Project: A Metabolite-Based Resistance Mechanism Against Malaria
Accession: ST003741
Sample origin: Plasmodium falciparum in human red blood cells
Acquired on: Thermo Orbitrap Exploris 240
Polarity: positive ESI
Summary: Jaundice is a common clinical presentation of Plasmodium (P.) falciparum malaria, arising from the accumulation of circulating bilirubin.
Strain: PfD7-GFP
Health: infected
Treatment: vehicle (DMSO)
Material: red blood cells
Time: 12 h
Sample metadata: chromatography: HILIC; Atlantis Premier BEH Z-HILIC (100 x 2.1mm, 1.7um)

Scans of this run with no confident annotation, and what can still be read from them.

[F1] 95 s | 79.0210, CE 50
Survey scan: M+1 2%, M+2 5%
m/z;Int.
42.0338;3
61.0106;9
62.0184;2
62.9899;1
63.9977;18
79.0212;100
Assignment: [M+H]+ of C2H6OS; probably Dimethyl sulfoxide, C[S+](C)[O-] or a near isomer. (p = 0.86).
Fragment ions: 61.0106 C2H5S+; 62.9899 CH3OS+; 79.0212 C2H7OS+ (precursor)
Structure candidates for C2H6OS [M+H]+, most likely first: Dimethyl sulfoxide, C[S+](C)[O-]: 0.45; other: 0.55

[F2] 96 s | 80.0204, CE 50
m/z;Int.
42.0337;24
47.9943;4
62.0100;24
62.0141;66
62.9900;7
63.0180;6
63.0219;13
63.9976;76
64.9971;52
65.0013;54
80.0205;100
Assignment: Mass differences fit H2O to 62.0100. No formula scored well. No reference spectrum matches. The spectrum may be mixed.

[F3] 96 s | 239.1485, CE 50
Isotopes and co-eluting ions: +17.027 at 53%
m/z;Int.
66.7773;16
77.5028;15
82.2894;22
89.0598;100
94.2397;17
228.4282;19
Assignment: Likely formula C10H22O6 ([M+H]+, ion C10H23O6+). This scan alone may not settle the call. (p = 0.82).
Fragment ions: 89.0598 C4H9O2+
Structure candidates for C10H22O6 [M+H]+, most likely first: pentaethylene glycol, OCCOCCOCCOCCOCCO: 0.43; COCC(O)COCCOCCOCCO: 0.03; other: 0.54

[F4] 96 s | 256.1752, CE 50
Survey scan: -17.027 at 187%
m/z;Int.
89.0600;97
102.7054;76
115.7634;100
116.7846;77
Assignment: The ion is C10H26NO6+. This ion alone may not settle the call. Much of the strong signal is not assigned to this ion.

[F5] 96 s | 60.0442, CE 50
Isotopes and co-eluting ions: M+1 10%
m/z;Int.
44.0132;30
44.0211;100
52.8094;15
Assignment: Likely formula C2H5NO ([M+H]+, ion C2H6NO+). Much of the strong signal is not assigned to this ion.

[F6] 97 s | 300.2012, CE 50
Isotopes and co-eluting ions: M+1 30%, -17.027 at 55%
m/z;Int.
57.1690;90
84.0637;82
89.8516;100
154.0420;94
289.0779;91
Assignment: Best ion formula, uncertain: C12H30NO7+. This scan alone may not settle the call. Much of the strong signal is not assigned to this ion.

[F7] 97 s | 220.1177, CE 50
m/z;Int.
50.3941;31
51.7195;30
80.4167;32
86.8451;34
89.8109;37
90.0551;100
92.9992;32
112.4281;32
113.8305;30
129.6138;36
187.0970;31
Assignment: Likely formula C9H17NO5 ([M+H]+, ion C9H18NO5+). Much of the strong signal is not assigned to this ion.

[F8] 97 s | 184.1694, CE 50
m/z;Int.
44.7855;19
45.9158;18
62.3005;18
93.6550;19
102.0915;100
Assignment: Likely formula C11H21NO ([M+H]+, ion C11H22NO+). This scan alone may not settle the call. (p = 0.79).
Fragment ions: 102.0915 C5H12NO+

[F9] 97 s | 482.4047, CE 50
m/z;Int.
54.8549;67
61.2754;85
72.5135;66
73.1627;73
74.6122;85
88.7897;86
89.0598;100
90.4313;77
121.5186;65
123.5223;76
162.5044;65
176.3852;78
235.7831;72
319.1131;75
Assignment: Best ion formula, uncertain: C25H56NO7+. This scan alone may not settle the call. Much of the strong signal is not assigned to this ion.

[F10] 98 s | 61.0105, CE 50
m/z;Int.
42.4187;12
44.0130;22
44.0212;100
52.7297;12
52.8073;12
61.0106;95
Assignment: The ion is C2H5S+. This ion alone may not settle the call. The spectrum may be mixed.

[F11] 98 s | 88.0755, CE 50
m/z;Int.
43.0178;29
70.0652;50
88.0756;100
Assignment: Likely formula C4H9NO ([M+H]+, ion C4H10NO+). (p = 0.88).
Fragment ions: 43.0178 C2H3O+; 70.0652 C4H8N+; 88.0756 C4H10NO+ (precursor)
Structure candidates for C4H9NO [M+H]+, most likely first: Dimethylacetamide, CC(=O)N(C)C: 0.24; 3-aminobutan-2-one, CC(=O)C(C)N: 0.07; pyrrolidin-3-ol, OC1CCNC1: 0.04; 2-(1-Aziridinyl)ethanol, OCCN1CC1: 0.03; other: 0.62

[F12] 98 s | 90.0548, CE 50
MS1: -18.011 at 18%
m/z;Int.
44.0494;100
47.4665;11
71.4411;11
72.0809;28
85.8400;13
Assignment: Likely formula C3H7NO2 ([M+H]+, ion C3H8NO2+). (p = 0.99).
Fragment ions: 44.0494 C2H6N+
Structure candidates for C3H7NO2 [M+H]+, most likely first: Alanine, CC(N)C(=O)O: 0.26; Sarcosine, CNCC(=O)O: 0.13; other: 0.61

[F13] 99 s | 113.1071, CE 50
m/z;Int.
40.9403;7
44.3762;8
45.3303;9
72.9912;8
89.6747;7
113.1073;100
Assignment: The ion is C6H13N2+. This scan alone may not settle the call.

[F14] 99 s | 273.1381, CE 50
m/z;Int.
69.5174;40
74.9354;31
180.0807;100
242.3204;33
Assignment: The ion is C19H17N2+. This scan alone may not settle the call. Much of the strong signal is not assigned to this ion.

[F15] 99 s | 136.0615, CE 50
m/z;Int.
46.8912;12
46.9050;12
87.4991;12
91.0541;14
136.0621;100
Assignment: The ion is C5H6N5+. This scan alone may not settle the call.

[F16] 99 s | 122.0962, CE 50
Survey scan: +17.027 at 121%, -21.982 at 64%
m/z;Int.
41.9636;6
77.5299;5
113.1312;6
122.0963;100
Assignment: The ion is C8H12N+. This scan alone may not settle the call.

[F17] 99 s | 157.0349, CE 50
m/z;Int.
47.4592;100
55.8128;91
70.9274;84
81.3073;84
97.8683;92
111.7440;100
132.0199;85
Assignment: The ion is C4H13O2S2+. This scan alone may not settle the call. Much of the strong signal is not assigned to this ion.

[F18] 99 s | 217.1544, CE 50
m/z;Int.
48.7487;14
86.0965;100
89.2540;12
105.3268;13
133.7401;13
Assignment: Likely formula C10H20N2O3 ([M+H]+, ion C10H21N2O3+). Likely class: Carboxylic acids and derivatives. This scan alone may not settle the call. (p = 0.75).
Fragment ions: 86.0965 C5H12N+

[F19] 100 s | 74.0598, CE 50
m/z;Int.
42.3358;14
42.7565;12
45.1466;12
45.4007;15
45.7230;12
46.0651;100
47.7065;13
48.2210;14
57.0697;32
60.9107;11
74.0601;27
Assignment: Likely formula C3H7NO ([M+H]+, ion C3H8NO+). The spectrum may be mixed.

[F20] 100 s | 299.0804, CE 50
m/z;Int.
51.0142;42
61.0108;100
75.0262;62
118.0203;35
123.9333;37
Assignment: Tentatively 5'-Methylthioinosine, CSCC1OC(n2cnc3c(=O)[nH]cnc32)C(O)C1O (C11H14N4O4S, [M+H]+). (p = 0.59).
Fragment ions: 61.0108 C2H5S+; 75.0262 C3H7S+
Structure candidates for C11H14N4O4S [M+H]+, most likely first: 5'-Methylthioinosine, CSCC1OC(n2cnc3c(=O)[nH]cnc32)C(O)C1O: 0.59; other: 0.41

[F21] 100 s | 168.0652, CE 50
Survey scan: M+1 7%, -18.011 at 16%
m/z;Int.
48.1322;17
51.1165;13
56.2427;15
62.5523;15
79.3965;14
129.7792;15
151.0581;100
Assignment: The ion is C8H10NO3+. This scan alone may not settle the call. Much of the strong signal is not assigned to this ion.

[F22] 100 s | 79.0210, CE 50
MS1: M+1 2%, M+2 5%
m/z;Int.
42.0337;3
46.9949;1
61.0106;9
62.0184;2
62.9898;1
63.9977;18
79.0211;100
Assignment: Likely Dimethyl sulfoxide, C[S+](C)[O-] (C2H6OS, [M+H]+). (p = 0.77).
Fragment ions: 61.0106 C2H5S+; 62.9898 CH3OS+; 79.0211 C2H7OS+ (precursor)
Structure candidates for C2H6OS [M+H]+, most likely first: Dimethyl sulfoxide, C[S+](C)[O-]: 0.77; other: 0.23
